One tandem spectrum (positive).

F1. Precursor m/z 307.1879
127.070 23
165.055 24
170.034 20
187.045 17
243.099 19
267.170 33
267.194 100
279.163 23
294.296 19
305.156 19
Best ion formula, uncertain: C18H27O4+. This spectrum alone may not be enough to confirm it. Some main peaks are unassigned, so the spectrum may be mixed. RT = 9.6 min

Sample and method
Organism: Photorhabdus
Mass spectrometer: impact
Preparation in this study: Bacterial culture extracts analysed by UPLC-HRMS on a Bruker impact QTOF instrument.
Project: Xenorhabdus Photorhabdus GoetheUni
Tags: Xenorhabdus, Photorhabus
Repository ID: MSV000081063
